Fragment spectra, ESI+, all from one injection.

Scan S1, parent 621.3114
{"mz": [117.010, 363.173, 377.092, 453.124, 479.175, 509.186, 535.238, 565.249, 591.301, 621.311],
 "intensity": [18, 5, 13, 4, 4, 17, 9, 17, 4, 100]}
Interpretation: C33H51O7P2+; most likely C33H50O7P2 as [M+H]+. No structure assigned. This scan alone may not settle the call. Confidence 0.88. Elutes at 788 s.
Chance of each structure for C33H50O7P2 [M+H]+: CC(C)(C)c1ccc(OP2OCC3(CO2)COP(=O)(Oc2ccc(C(C)(C)C)cc2C(C)(C)C)OC3)c(C(C)(C)C)c1: 0.29 | CC(C)(C)c1ccc(OP2(=O)OCC3(CO2)COP(=O)(c2ccc(C(C)(C)C)cc2C(C)(C)C)OC3)c(C(C)(C)C)c1 (in silico): 0.03 | not listed: 0.68

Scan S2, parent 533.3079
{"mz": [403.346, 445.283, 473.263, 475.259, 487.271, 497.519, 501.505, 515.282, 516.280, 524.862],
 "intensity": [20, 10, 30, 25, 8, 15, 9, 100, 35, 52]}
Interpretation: Ion formula probably C28H46NaO8+. This scan alone may not settle the call. Elutes at 792 s.

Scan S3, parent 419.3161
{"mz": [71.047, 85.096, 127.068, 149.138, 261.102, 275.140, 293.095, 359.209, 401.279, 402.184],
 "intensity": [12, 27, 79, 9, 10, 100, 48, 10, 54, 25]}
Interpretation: The ion is C26H43O4+. This scan alone may not settle the call. Much of the strong signal is not assigned to this ion. Elutes at 794 s.

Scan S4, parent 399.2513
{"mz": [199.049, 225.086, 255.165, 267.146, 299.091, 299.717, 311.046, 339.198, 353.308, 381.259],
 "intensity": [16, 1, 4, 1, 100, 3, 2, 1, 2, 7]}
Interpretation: The ion is C18H40O7P+. This scan alone may not settle the call. Much of the strong signal is not assigned to this ion. Elutes at 795 s.

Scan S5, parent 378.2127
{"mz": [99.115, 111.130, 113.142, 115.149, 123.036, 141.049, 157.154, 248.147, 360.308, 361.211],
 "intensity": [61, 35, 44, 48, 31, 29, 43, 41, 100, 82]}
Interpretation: Ion formula probably C17H32NO8+. This scan alone may not settle the call. Elutes at 798 s.

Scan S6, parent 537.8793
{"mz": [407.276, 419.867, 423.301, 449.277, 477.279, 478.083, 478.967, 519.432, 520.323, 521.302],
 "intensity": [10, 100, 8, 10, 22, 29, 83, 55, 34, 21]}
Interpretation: Likely inorganic or metal-containing ion. This scan alone may not settle the call. Confidence 0.78. Elutes at 803 s.

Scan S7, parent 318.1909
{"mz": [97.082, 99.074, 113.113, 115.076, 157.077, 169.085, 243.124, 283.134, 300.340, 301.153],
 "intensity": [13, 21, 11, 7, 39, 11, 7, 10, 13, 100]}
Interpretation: The ion is C15H28NO6+. This scan alone may not settle the call. Elutes at 809 s.

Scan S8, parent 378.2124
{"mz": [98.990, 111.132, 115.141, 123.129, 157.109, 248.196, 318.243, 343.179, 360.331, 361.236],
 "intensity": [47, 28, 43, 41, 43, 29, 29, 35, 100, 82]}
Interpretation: Ion formula probably C17H32NO8+. This scan alone may not settle the call. Elutes at 820 s.

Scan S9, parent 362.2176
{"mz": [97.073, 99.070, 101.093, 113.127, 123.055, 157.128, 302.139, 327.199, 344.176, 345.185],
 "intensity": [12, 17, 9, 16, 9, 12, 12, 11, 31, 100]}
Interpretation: The ion is C17H32NO7+. This scan alone may not settle the call. Much of the strong signal is not assigned to this ion. Elutes at 820 s.

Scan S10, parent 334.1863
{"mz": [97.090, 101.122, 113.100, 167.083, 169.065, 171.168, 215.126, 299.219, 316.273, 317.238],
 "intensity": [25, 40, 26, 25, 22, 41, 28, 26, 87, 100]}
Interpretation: The ion is C15H28NO7+. This scan alone may not settle the call. Elutes at 821 s.

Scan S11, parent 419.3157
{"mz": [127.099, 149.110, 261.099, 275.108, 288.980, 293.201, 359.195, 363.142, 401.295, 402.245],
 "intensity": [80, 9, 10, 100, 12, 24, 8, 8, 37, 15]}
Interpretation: Ion formula probably C26H43O4+. This scan alone may not settle the call. Much of the strong signal is not assigned to this ion. Elutes at 823 s.

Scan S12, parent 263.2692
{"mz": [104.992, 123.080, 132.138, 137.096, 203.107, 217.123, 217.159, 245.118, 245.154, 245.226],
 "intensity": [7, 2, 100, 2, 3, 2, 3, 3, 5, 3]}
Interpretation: Ion formula probably C14H35N2O2+. Confidence 0.74. Elutes at 823 s.

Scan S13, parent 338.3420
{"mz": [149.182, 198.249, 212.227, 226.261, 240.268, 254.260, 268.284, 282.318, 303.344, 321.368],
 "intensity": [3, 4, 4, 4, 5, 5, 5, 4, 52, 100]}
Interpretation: Ion formula probably C22H44NO+. This scan alone may not settle the call. Much of the strong signal is not assigned to this ion. Elutes at 840 s.

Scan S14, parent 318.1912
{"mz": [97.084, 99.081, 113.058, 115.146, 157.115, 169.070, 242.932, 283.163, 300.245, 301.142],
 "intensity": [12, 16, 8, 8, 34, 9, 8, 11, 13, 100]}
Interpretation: The ion is C15H28NO6+. This scan alone may not settle the call. Much of the strong signal is not assigned to this ion. Elutes at 845 s.

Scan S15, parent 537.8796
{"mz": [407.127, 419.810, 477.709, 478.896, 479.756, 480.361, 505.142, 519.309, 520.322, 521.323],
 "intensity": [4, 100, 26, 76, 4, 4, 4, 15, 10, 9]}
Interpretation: Likely inorganic or metal-containing ion. This scan alone may not settle the call. Confidence 0.78. Elutes at 847 s.

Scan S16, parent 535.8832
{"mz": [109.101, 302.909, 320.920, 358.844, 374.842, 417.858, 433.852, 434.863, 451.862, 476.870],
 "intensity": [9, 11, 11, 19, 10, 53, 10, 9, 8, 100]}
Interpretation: Likely inorganic or metal-containing ion. Confidence 0.80. Elutes at 847 s.

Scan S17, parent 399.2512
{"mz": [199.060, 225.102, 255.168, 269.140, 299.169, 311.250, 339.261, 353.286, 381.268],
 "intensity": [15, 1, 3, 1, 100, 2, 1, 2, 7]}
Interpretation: Ion formula probably C18H40O7P+. Much of the strong signal is not assigned to this ion. Elutes at 852 s.

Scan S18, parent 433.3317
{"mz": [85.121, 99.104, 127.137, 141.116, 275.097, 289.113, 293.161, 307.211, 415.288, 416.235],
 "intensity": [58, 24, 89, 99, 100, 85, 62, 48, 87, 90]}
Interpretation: Ion formula probably C27H45O4+. This scan alone may not settle the call. Much of the strong signal is not assigned to this ion. Elutes at 852 s.

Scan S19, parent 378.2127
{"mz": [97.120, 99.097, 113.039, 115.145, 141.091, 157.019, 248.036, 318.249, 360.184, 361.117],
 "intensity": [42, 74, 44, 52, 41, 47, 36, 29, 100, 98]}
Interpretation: Low-mass fragments fit 141.091 C8H13O2+, 113.039 C9H5+. Elutes at 854 s.

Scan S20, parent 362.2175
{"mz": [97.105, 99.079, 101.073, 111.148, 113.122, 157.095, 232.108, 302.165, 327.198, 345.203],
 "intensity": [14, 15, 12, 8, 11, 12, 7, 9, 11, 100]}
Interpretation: The ion is C17H32NO7+. This scan alone may not settle the call. Elutes at 855 s.

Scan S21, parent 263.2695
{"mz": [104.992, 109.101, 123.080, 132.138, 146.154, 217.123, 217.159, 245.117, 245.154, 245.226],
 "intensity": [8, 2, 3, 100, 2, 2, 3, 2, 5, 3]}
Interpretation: Ion formula probably C14H35N2O2+. Confidence 0.74. Elutes at 859 s.

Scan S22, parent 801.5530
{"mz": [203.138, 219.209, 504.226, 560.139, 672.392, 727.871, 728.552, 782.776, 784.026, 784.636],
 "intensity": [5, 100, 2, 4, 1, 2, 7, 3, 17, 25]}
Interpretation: Ion formula probably C48H73N4O6+. This scan alone may not settle the call. Elutes at 870 s.

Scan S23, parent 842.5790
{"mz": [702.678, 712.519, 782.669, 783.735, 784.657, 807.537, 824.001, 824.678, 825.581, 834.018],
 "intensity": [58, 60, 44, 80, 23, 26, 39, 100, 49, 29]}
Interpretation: Ion formula probably C50H76N5O6+. Another ion of the same compound would help confirm this. Elutes at 871 s.

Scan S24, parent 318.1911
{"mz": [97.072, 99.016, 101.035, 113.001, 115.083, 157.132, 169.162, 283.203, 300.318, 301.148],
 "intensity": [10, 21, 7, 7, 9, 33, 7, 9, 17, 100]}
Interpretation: The ion is C15H28NO6+. This scan alone may not settle the call. Much of the strong signal is not assigned to this ion. Elutes at 872 s.

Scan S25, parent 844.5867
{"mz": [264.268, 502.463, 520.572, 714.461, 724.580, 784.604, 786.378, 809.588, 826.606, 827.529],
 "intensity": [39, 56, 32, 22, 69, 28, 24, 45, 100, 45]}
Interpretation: Ion formula probably C49H83NO8P+. This scan alone may not settle the call. Elutes at 875 s.

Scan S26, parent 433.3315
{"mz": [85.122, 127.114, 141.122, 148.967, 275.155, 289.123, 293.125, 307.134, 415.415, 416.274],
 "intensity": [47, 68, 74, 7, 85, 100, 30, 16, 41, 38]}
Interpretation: Ion formula probably C27H45O4+. This scan alone may not settle the call. Much of the strong signal is not assigned to this ion. Elutes at 877 s.

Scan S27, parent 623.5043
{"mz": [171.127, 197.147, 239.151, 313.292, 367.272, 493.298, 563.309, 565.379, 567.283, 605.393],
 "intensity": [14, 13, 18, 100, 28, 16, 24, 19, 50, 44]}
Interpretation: The ion is C41H67O4+. This scan alone may not settle the call. Elutes at 882 s.

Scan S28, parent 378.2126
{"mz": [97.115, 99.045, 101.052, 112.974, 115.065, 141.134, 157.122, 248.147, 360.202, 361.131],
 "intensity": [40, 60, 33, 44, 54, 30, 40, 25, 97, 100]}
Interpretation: Losses from the precursor: H2O to 360.202. Low-mass fragments fit 157.122 C9H17O2+. Elutes at 884 s.

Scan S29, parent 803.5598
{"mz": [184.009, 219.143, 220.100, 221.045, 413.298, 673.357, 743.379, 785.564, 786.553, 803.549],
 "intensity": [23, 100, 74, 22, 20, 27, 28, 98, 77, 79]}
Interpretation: Ion formula probably C48H73N4O6+. The selected precursor is its M+2 isotope peak. Elutes at 886 s.

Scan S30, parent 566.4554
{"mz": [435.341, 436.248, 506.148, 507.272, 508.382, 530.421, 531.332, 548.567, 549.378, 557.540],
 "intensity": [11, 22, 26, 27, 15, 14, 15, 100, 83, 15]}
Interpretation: The ion is C30H65NO6P+. This scan alone may not settle the call. Elutes at 893 s.

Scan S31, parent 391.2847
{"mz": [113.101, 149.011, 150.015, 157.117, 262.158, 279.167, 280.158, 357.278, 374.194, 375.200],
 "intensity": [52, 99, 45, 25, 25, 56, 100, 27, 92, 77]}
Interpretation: Ion formula probably C24H39O4+. Much of the strong signal is not assigned to this ion. Elutes at 893 s.

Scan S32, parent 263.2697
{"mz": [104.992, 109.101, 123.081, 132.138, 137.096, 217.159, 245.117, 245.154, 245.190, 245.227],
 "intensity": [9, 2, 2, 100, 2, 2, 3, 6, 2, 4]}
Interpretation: Ion formula probably C14H35N2O2+. Confidence 0.74. Elutes at 894 s.

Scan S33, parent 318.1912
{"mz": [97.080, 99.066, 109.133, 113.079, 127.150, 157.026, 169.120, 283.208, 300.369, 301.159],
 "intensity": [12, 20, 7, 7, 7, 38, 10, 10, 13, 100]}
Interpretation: The ion is C15H28NO6+. This scan alone may not settle the call. Much of the strong signal is not assigned to this ion. Elutes at 897 s.

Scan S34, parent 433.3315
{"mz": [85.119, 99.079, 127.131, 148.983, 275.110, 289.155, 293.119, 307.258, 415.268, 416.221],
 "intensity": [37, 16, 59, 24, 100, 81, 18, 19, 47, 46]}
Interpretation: Ion formula probably C27H45O4+. This scan alone may not settle the call. Much of the strong signal is not assigned to this ion. Elutes at 905 s.

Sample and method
Mass spectrometer: LTQ Velos ETD
This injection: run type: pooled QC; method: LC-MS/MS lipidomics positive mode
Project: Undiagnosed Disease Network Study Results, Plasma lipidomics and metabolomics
